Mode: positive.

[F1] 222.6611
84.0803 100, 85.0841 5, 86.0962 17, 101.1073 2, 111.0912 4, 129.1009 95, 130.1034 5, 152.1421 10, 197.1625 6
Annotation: No annotation. RT 151 s.

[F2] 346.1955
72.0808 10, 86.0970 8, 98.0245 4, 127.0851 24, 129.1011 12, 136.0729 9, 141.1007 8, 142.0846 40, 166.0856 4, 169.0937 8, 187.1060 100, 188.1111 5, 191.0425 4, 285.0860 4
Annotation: [M+H]+ of C15H27N3O6; a weak lead is Asp-Val-Leu, CC(C)CC(NC(=O)C(NC(=O)C(N)CC(=O)O)C(C)C)C(=O)O or something close to it. Class: Polypeptides. RT 152 s.
Chance of each structure for C15H27N3O6 [M+H]+: Asp-Val-Leu, CC(C)CC(NC(=O)C(NC(=O)C(N)CC(=O)O)C(C)C)C(=O)O: 17%; Asp-Val-Ile, CCC(C)C(NC(=O)C(NC(=O)C(N)CC(=O)O)C(C)C)C(=O)O: 8%; something else: 75%
Peaks: m/z 72.0808 C4H10N+; m/z 86.0970 C5H12N+; m/z 98.0245 C4H4NO2+; m/z 127.0851 C6H11N2O+; m/z 141.1007 C7H13N2O+; m/z 142.0846 C7H12NO2+; m/z 166.0856 C9H12NO2+; m/z 187.1060 C8H15N2O3+

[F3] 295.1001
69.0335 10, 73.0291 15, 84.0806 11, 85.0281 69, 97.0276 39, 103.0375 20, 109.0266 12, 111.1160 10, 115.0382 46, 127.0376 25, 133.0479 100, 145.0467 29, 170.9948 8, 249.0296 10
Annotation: Losses from the precursor: C6H10O5 to 133.0479, C6H12O6 to 115.0382. Small ions: 115.0382 C5H7O3+, 111.1160 C8H15+, 103.0375 C4H7O3+, 85.0281 C4H5O2+, 84.0806 C5H10N+, 73.0291 C3H5O2+. RT 153 s.

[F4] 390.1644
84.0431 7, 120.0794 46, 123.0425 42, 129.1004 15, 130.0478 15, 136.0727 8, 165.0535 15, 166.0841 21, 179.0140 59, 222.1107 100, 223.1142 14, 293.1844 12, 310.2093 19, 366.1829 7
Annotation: Losses from the precursor: SO3 to 310.2093. RT 156 s.

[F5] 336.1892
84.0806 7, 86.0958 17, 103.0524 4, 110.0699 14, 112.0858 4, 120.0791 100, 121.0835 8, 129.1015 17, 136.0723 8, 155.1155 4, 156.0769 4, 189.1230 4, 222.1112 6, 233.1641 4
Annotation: [M+H]+ of C17H25N3O4; a weak lead is Phe-Ile-Gly, CCC(C)C(NC(=O)C(N)Cc1ccccc1)C(=O)NCC(=O)O or something close to it. RT 156 s.
Chance of each structure for C17H25N3O4 [M+H]+: Phe-Leu-Gly, CC(C)CC(NC(=O)C(N)Cc1ccccc1)C(=O)NCC(=O)O: 11%; Phe-Ile-Gly, CCC(C)C(NC(=O)C(N)Cc1ccccc1)C(=O)NCC(=O)O: 10%; something else: 79%
Peaks: m/z 84.0806 C5H10N+; m/z 86.0958 C5H12N+; m/z 103.0524 C8H7+; m/z 110.0699 C5H8N3+; m/z 189.1230 C8H17N2O3+; m/z 222.1112 C12H16NO3+; m/z 233.1641 C14H21N2O+

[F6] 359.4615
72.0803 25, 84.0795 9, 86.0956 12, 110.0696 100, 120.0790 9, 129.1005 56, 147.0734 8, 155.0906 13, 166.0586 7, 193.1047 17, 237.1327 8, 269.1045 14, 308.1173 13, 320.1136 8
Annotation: Small ions: 86.0956 C5H12N+, 84.0795 C5H10N+, 72.0803 C4H10N+. RT 157 s.

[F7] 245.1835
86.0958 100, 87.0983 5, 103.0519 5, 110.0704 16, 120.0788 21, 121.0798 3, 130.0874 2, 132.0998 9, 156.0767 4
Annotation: [M+H]+ of C12H24N2O3; probably H-Ile-Leu-OH, CCC(C)C(N)C(=O)NC(CC(C)C)C(=O)O or a near isomer. Class: Carboxylic acids and derivatives. RT 157 s.
Chance of each structure for C12H24N2O3 [M+H]+: Leucylleucine, CC(C)CC(N)C(=O)NC(CC(C)C)C(=O)O: 30%; H-Leu-Ile-OH, CCC(C)C(NC(=O)C(N)CC(C)C)C(=O)O: 8%; H-Ile-Leu-OH, CCC(C)C(N)C(=O)NC(CC(C)C)C(=O)O: 6%; Isoleucylisoleucine, CCC(C)C(N)C(=O)NC(C(=O)O)C(C)CC: 4%; something else: 52%
Peaks: m/z 86.0958 C5H12N+; m/z 132.0998 C6H14NO2+

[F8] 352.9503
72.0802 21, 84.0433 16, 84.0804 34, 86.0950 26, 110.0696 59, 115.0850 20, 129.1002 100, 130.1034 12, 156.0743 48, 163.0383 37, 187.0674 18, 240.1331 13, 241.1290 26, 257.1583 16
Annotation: Small ions: 115.0850 C5H11N2O+, 86.0950 C5H12N+, 84.0804 C5H10N+, 72.0802 C4H10N+. Possible markers: 86.0950 (leucine or isoleucine immonium), 84.0804 (lysine or pipecolate immonium). RT 158 s.

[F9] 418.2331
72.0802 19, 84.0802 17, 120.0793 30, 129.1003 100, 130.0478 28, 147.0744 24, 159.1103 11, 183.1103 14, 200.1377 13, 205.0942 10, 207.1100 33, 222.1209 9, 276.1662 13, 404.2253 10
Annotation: Ranked ion formulas (unconfirmed): C22H32N3O5+, score 0.16. Small ions: 147.0744 C5H11N2O3+, 84.0802 C5H10N+, 72.0802 C4H10N+. Possible markers: 84.0802 (lysine or pipecolate immonium). RT 159 s.

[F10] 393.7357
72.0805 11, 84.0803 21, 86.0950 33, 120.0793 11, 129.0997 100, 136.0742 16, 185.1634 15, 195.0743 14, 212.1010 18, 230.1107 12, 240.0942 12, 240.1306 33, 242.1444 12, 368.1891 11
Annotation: Small ions: 86.0950 C5H12N+, 84.0803 C5H10N+, 72.0805 C4H10N+. Possible markers: 86.0950 (leucine or isoleucine immonium), 84.0803 (lysine or pipecolate immonium). RT 159 s.

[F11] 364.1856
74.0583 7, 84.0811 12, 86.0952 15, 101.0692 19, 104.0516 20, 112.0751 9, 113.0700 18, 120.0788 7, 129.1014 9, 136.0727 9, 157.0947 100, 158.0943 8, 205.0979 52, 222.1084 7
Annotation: Small ions: 113.0700 C5H9N2O+, 101.0692 C4H9N2O+, 86.0952 C5H12N+, 84.0811 C5H10N+, 74.0583 C3H8NO+. RT 161 s.

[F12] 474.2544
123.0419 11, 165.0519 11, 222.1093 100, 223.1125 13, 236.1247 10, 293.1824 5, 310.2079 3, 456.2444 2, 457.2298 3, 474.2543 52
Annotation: Likely Di-dihydrocaffeoyl spermidine, O=C(CCc1ccc(O)c(O)c1)NCCCCNCCCNC(=O)CCc1ccc(O)c(O)c1 (C25H35N3O6, [M+H]+). Class: Phenols. RT 162 s.
Chance of each structure for C25H35N3O6 [M+H]+: Di-dihydrocaffeoyl spermidine, O=C(CCc1ccc(O)c(O)c1)NCCCCNCCCNC(=O)CCc1ccc(O)c(O)c1: 80%; NCCCCN(CCCNC(=O)CCc1ccc(O)c(O)c1)C(=O)CCc1ccc(O)c(O)c1: 6%; NCCCNCCCCN(C(=O)CCc1ccc(O)c(O)c1)C(=O)CCc1ccc(O)c(O)c1: 3%; NCCCN(CCCCNC(=O)CCc1ccc(O)c(O)c1)C(=O)CCc1ccc(O)c(O)c1: 3%; something else: 8%
Peaks: m/z 293.1824 C16H25N2O3+; m/z 474.2543 C25H36N3O6+ (precursor)

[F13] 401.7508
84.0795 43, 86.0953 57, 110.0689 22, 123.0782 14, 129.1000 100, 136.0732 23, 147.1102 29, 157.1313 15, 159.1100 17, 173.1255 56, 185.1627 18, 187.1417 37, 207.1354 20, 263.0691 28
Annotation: Small ions: 86.0953 C5H12N+, 84.0795 C5H10N+. Possible markers: 86.0953 (leucine or isoleucine immonium), 84.0795 (lysine or pipecolate immonium). RT 163 s.

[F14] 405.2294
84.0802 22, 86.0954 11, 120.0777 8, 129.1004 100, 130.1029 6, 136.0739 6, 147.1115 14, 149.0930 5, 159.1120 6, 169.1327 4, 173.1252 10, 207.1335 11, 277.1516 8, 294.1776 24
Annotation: Ion C17H33N4O7+, likely [M+H]+ of C17H32N4O7; structure open. A better scan would help confirm this. RT 163 s.
Chance of each structure for C17H32N4O7 [M+H]+: CC(C)CC(NC(=O)C(CO)NC(=O)C(NC(=O)C(N)CO)C(C)C)C(=O)O (in silico): 13%; CCC(C)C(NC(=O)C(CO)NC(=O)C(NC(=O)C(N)CO)C(C)C)C(=O)O (in silico): 4%; something else: 83%
Peaks: m/z 84.0802 C5H10N+; m/z 86.0954 C5H12N+; m/z 136.0739 C8H10NO+; m/z 147.1115 C6H15N2O2+; m/z 159.1120 C7H15N2O2+; m/z 207.1335 C8H19N2O4+; m/z 277.1516 C15H21N2O3+; m/z 294.1776 C15H24N3O3+

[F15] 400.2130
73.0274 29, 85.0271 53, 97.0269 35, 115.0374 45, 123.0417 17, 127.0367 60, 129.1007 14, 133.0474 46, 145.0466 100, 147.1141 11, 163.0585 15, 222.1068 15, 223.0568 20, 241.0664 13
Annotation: Ion C16H34NO10+, likely [M+NH4]+ of C16H30O10; structure open. Class: Fatty Acyls. A better scan would help confirm this. RT 166 s.
Chance of each structure for C16H30O10 [M+NH4]+: CC(C)CCOC1OC(COC2OCC(O)C(O)C2O)C(O)C(O)C1O: 11%; CCCCCOC1OC(COC2OCC(O)C(O)C2O)C(O)C(O)C1O (in silico): 5%; something else: 84%
Peaks: m/z 73.0274 C3H5O2+; m/z 85.0271 C4H5O2+; m/z 97.0269 C5H5O2+; m/z 115.0374 C5H7O3+; m/z 133.0474 C5H9O4+; m/z 163.0585 C6H11O5+

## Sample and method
Sample origin: Solanum tuberosum
Acquired on: maXis
Preparation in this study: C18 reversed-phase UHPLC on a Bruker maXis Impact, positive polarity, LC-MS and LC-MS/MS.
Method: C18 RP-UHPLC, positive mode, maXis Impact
Project: Food potato 2018
Tags: Food, potato
